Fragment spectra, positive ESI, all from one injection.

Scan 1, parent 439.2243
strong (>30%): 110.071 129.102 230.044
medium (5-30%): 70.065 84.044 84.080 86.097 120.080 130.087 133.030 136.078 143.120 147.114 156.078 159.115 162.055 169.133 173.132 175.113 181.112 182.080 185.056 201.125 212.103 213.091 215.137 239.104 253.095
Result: Small ions: 143.120 C7H15N2O+, 86.097 C5H12N+, 84.080 C5H10N+, 70.065 C4H8N+. Possible markers: 86.097 (leucine or isoleucine immonium), 70.065 (proline immonium). RT 210 s.

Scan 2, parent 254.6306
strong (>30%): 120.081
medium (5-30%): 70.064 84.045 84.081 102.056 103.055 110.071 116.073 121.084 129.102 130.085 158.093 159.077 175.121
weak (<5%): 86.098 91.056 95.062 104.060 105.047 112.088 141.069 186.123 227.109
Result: Not annotated. RT 188 s.

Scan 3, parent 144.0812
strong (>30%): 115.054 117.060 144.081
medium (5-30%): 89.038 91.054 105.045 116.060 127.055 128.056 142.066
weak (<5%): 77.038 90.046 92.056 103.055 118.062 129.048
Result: The ion is C10H10N+. RT 196 s.

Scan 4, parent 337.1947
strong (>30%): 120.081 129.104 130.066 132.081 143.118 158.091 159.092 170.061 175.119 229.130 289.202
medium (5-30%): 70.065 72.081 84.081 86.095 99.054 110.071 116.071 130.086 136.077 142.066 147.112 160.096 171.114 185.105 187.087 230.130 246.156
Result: Small ions: 142.066 C10H8N+, 130.066 C9H8N+, 129.104 C6H13N2O+, 116.071 C5H10NO2+, 86.095 C5H12N+, 84.081 C5H10N+, 72.081 C4H10N+, 70.065 C4H8N+. Possible markers: 130.066 (indole methylene), 86.095 (leucine or isoleucine immonium), 84.081 (lysine or pipecolate immonium). RT 221 s.

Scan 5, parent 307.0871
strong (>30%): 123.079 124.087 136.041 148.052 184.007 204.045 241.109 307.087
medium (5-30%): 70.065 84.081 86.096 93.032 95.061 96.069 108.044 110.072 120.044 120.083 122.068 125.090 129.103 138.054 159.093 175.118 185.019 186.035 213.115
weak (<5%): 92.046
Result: [M+H]+ of C13H14N4O3S, probably Cc1cc(C)nc(NS(=O)(=O)c2ccc(NC=O)cc2)n1. Class: Benzene and substituted derivatives. Estimated probability 0.71. RT 229 s.
Assigned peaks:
- 70.065 C4H8N+
- 84.081 C5H10N+
- 95.061 C5H7N2+
- 108.044 C6H6NO+
- 110.072 C5H8N3+
- 120.044 C7H6NO+
- 124.087 C6H10N3+
- 136.041 C7H6NO2+
- 138.054 C7H8NO2+
- 159.093 C10H11N2+
- 184.007 C7H6NO3S+
- 204.045 C6H10N3O3S+
- 213.115 C12H13N4+
- 241.109 C13H13N4O+
- 307.087 C13H15N4O3S+ precursor
Chance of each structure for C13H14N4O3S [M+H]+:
- 71% Cc1cc(C)nc(NS(=O)(=O)c2ccc(NC=O)cc2)n1
- 29% other

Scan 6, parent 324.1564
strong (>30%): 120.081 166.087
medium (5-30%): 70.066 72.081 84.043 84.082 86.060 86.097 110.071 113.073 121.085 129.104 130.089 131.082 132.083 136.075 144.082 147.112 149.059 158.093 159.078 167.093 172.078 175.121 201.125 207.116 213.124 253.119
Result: [M+H]+ of C15H21N3O5; probably Ala-Ser-Phe, CC(N)C(=O)NC(CO)C(=O)NC(Cc1ccccc1)C(=O)O or a near isomer. Class: Polypeptides. Estimated probability 0.73. RT 204 s.
Assigned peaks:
- 70.066 C4H8N+
- 72.081 C4H10N+
- 84.043 C4H6NO+
- 84.082 C5H10N+
- 86.060 C4H8NO+
- 86.097 C5H12N+
- 110.071 C5H8N3+
- 120.081 C8H10N+
- 131.082 C5H11N2O2+
- 136.075 C8H10NO+
- 144.082 C10H10N+
- 147.112 C6H15N2O2+
- 158.093 C6H12N3O2+
- 166.087 C9H12NO2+
- 201.125 C9H17N2O3+
- 213.124 C10H17N2O3+
- 253.119 C12H17N2O4+
Chance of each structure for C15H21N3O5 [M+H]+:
- 73% Ala-Ser-Phe, CC(N)C(=O)NC(CO)C(=O)NC(Cc1ccccc1)C(=O)O
- 27% other

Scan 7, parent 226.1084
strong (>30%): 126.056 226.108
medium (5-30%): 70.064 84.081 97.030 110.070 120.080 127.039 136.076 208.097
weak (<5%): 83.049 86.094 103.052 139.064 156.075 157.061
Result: Tentative composition C11H16NO4+. Estimated probability 0.65. RT 195 s.
Assigned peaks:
- 70.064 C4H8N+
- 83.049 C5H7O+
- 84.081 C5H10N+
- 97.030 C5H5O2+
- 120.080 C8H10N+
- 126.056 C6H8NO2+
- 127.039 C6H7O3+
- 136.076 C8H10NO+
- 208.097 C11H14NO3+
- 226.108 C11H16NO4+ precursor

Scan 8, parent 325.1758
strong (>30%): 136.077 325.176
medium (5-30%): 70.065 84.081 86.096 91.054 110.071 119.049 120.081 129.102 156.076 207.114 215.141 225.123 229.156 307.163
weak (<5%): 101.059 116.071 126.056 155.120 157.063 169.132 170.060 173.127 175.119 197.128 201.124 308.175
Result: Tentative composition C16H25N2O5+. This scan alone may not settle the call. Estimated probability 0.50. RT 224 s.
Assigned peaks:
- 70.065 C4H8N+
- 84.081 C5H10N+
- 86.096 C5H12N+
- 91.054 C7H7+
- 101.059 C5H9O2+
- 116.071 C5H10NO2+
- 119.049 C8H7O+
- 120.081 C8H10N+
- 126.056 C6H8NO2+
- 129.102 C6H13N2O+
- 136.077 C8H10NO+
- 169.132 C9H17N2O+
- 170.060 C11H8NO+
- 197.128 C10H17N2O2+
- 201.124 C9H17N2O3+
- 207.114 C11H15N2O2+
- 215.141 C10H19N2O3+
- 225.123 C11H17N2O3+
- 229.156 C11H21N2O3+
- 307.163 C16H23N2O4+
- 325.176 C16H25N2O5+ precursor

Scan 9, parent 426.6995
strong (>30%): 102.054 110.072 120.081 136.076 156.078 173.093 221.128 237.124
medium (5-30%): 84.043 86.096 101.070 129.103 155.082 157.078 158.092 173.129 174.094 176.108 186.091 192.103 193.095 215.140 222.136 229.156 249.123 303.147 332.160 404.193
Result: Small ions: 120.081 C8H10N+, 102.054 C4H8NO2+, 101.070 C4H9N2O+, 86.096 C5H12N+. Possible markers: 120.081 (phenylalanine immonium), 86.096 (leucine or isoleucine immonium). RT 234 s.

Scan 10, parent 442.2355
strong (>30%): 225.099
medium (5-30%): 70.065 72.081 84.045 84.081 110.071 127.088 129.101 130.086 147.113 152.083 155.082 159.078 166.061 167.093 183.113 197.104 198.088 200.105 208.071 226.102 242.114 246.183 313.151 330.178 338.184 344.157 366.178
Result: Small ions: 127.088 C6H11N2O+, 84.081 C5H10N+, 84.045 C4H6NO+, 72.081 C4H10N+, 70.065 C4H8N+. Possible markers: 70.065 (proline immonium). RT 212 s.

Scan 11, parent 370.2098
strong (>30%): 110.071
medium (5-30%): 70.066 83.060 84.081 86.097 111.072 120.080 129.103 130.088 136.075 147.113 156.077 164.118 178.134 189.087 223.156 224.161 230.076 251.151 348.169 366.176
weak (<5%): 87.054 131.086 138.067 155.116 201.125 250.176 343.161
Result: C16H28N5O5+; most likely C16H27N5O5 as [M+H]+. No structure assigned. Estimated probability 0.87. RT 199 s.
Assigned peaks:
- 70.066 C4H8N+
- 83.060 C4H7N2+
- 84.081 C5H10N+
- 86.097 C5H12N+
- 110.071 C5H8N3+
- 120.080 C8H10N+
- 129.103 C6H13N2O+
- 130.088 C6H12NO2+
- 131.086 C10H11+
- 136.075 C8H10NO+
- 138.067 C6H8N3O+
- 147.113 C6H15N2O2+
- 156.077 C6H10N3O2+
- 164.118 C9H14N3+
- 178.134 C10H16N3+
- 189.087 C7H13N2O4+
- 201.125 C9H17N2O3+
- 230.076 C8H12N3O5+
- 250.176 C10H24N3O4+
- 251.151 C12H19N4O2+

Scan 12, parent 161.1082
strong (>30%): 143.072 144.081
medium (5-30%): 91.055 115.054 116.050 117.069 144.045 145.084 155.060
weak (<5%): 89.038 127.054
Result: [M+H]+ of C10H12N2, probably Tryptamine, NCCc1c[nH]c2ccccc12. Class: Indoles and derivatives. Estimated probability 0.82. RT 200 s.
Assigned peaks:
- 91.055 C7H7+
- 115.054 C9H7+
- 116.050 C8H6N+
- 117.069 C9H9+
- 144.081 C10H10N+
Chance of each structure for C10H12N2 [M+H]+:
- 82% Tryptamine, NCCc1c[nH]c2ccccc12
- 18% other

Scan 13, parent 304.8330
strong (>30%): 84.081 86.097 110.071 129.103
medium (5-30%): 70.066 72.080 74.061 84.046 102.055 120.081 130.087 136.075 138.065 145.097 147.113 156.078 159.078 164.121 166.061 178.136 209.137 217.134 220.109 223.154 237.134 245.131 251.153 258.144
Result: Small ions: 102.055 C4H8NO2+, 86.097 C5H12N+, 84.081 C5H10N+, 84.046 C4H6NO+, 74.061 C3H8NO+, 72.080 C4H10N+, 70.066 C4H8N+. Possible markers: 86.097 (leucine or isoleucine immonium), 84.081 (lysine or pipecolate immonium), 84.046 (glutamate or glutamine fragment). RT 203 s.

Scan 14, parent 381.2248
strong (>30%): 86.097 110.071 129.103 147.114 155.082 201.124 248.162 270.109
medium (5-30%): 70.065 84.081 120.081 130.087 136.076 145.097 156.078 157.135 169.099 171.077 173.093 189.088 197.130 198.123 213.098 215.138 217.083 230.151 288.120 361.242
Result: Small ions: 157.135 C8H17N2O+, 120.081 C8H10N+, 86.097 C5H12N+, 84.081 C5H10N+, 70.065 C4H8N+. Possible markers: 120.081 (phenylalanine immonium), 86.097 (leucine or isoleucine immonium), 84.081 (lysine or pipecolate immonium). RT 214 s.

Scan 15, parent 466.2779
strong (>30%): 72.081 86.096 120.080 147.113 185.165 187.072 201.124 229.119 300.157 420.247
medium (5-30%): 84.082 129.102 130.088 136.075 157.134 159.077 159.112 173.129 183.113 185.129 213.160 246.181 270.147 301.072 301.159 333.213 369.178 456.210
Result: Small ions: 130.088 C6H12NO2+, 86.096 C5H12N+, 84.082 C5H10N+, 72.081 C4H10N+. Possible markers: 86.096 (leucine or isoleucine immonium), 84.082 (lysine or pipecolate immonium). RT 237 s.

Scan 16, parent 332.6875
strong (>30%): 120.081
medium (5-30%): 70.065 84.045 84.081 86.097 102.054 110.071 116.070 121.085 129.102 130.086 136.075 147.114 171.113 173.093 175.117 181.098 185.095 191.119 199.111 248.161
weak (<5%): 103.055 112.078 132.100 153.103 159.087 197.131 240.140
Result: Small ions: 116.070 C5H10NO2+, 102.054 C4H8NO2+, 86.097 C5H12N+, 84.081 C5H10N+, 84.045 C4H6NO+, 70.065 C4H8N+. Possible markers: 86.097 (leucine or isoleucine immonium), 70.065 (proline immonium). RT 207 s.

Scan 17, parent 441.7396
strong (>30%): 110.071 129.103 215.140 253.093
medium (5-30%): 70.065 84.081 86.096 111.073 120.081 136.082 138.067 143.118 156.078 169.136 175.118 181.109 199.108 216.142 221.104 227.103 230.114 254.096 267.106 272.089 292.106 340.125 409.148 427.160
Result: Small ions: 120.081 C8H10N+, 86.096 C5H12N+, 84.081 C5H10N+, 70.065 C4H8N+. Possible markers: 84.081 (lysine or pipecolate immonium), 70.065 (proline immonium). RT 206 s.

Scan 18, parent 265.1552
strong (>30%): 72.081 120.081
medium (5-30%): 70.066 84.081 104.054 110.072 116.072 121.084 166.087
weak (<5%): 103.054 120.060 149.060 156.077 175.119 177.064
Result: C14H21N2O3+; most likely C14H20N2O3 as [M+H]+. No structure assigned. Class: Carboxylic acids and derivatives. Estimated probability 0.97. RT 216 s.
Assigned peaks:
- 70.066 C4H8N+
- 72.081 C4H10N+
- 84.081 C5H10N+
- 116.072 C5H10NO2+
- 120.081 C8H10N+
- 149.060 C9H9O2+
- 166.087 C9H12NO2+
Chance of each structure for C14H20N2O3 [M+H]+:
- 10% Valylphenylalanine, CC(C)C(N)C(=O)NC(Cc1ccccc1)C(=O)O
- 90% other

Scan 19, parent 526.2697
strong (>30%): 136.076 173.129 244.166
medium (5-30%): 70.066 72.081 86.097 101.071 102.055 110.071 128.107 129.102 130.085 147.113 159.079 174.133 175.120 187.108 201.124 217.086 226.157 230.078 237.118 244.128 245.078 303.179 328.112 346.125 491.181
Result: Small ions: 102.055 C4H8NO2+, 101.071 C4H9N2O+, 86.097 C5H12N+, 72.081 C4H10N+, 70.066 C4H8N+. RT 219 s.

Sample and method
Sample origin: Rattus norvegicus
Acquired on: impact
Preparation in this study: Cecal contents weighed and extracted with added solvent in deep-well plate; C18 reversed-phase UHPLC, Bruker maXis Impact, positive mode LC-MS/MS.
Method: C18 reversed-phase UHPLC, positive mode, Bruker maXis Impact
Material: cecal content
Keywords: GNPS, Metabolomics
